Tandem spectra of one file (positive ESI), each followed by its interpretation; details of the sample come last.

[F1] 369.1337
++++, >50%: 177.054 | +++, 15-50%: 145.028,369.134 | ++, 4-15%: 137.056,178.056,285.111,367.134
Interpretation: C21H21O6+; most likely C21H20O6 as [M+H]+. No structure assigned. A better scan would help confirm this. Confidence 0.85. Eluted at 4.2 min.
Peak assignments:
145.028: C9H5O2+
177.054: C10H9O3+
285.111: C17H17O4+ (loss of C4H4O2)
369.134: precursor

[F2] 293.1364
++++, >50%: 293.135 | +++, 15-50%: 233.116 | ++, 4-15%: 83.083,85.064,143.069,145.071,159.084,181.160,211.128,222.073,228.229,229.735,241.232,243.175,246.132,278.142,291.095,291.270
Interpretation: Tentative composition C14H22NaO5+. A better scan would help confirm this. Eluted at 4.3 min.

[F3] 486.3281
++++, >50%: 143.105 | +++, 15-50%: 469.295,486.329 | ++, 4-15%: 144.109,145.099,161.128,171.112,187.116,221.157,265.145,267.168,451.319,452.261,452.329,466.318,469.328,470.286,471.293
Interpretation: Tentative composition C22H48NO10+. A better scan would help confirm this. Some main peaks are unassigned, so the spectrum may be mixed. Eluted at 4.3 min.

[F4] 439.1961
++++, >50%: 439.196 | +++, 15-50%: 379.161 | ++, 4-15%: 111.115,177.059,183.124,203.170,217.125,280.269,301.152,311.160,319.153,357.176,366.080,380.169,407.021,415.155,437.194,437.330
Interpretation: Tentative composition C22H31O9+. A better scan would help confirm this. Eluted at 4.4 min.

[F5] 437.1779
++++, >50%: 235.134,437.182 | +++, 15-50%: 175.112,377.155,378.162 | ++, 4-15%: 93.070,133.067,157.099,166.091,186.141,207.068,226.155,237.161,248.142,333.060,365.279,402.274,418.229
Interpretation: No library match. No confident formula. Mass differences fit C2H4O2 to 377.155. By mass alone: 93.070 C7H9+. Eluted at 4.3 min.

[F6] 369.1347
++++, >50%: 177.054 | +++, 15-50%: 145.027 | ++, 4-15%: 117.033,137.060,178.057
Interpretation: C21H21O6+; most likely C21H20O6 as [M+H]+. No structure assigned. A better scan would help confirm this. Confidence 0.84. Eluted at 4.2 min.
Peak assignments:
117.033: C8H5O+
137.060: C8H9O2+
145.027: C9H5O2+
177.054: C10H9O3+

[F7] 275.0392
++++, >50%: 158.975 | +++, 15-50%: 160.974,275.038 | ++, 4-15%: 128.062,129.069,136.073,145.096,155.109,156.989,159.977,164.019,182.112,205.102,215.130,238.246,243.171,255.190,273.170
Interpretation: Tentative composition C16H13Cl2+. A better scan would help confirm this. Confidence 0.79. Eluted at 4.4 min.
Peak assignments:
129.069: C10H9+
158.975: C7H5Cl2+
275.038: precursor

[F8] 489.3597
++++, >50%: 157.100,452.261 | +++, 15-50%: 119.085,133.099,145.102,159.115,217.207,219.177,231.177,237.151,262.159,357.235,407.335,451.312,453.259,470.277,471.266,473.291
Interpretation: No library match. No confident formula. By mass alone: 157.100 C12H13+, 119.085 C9H11+. Eluted at 4.2 min.

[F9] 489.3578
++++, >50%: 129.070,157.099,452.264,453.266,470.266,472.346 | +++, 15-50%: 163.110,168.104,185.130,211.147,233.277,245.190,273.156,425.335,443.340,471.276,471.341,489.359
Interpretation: Tentative composition C30H49O5+. Eluted at 4.2 min.

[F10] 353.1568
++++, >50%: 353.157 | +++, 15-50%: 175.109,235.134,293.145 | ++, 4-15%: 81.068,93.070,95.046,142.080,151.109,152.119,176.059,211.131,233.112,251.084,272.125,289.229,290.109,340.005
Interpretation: Tentative composition C16H26NaO7+. Eluted at 4.3 min.

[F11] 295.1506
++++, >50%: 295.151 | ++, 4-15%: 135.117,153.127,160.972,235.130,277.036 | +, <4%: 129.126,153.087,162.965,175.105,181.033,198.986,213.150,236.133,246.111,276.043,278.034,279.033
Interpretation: Tentative composition C14H24NaO5+. A better scan would help confirm this. Eluted at 4.4 min.

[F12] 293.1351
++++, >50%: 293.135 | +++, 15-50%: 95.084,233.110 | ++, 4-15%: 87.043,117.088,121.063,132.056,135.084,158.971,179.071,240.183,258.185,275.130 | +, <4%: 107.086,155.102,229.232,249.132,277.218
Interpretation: Tentative composition C14H22NaO5+. A better scan would help confirm this. Eluted at 4.2 min.

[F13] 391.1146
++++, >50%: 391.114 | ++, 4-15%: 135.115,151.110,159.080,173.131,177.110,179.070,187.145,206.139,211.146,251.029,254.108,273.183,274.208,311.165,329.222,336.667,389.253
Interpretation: Tentative composition C21H20NaO6+. Eluted at 4.2 min.

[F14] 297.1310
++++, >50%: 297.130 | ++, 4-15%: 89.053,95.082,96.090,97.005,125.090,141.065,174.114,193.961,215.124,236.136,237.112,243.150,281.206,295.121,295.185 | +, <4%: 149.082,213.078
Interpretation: Tentative composition C13H22NaO6+. A better scan would help confirm this. Eluted at 4.3 min.

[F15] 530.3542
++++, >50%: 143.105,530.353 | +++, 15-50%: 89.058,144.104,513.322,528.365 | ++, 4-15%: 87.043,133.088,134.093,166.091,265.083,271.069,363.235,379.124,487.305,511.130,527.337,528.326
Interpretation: Composition C24H52NO11+; not identified further. A better scan would help confirm this. Some main peaks are unassigned, so the spectrum may be mixed. Eluted at 4.4 min.

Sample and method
Source: Homo sapiens
Mass spectrometer: maXis
Preparation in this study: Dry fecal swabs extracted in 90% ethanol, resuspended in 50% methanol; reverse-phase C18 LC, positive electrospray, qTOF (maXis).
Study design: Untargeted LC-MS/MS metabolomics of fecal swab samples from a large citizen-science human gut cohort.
Material: feces
Extract: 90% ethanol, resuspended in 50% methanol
Clinical group: unhealthy (not otherwise specified)
Study: AmericanGut3K dataset
Tags: Fecal
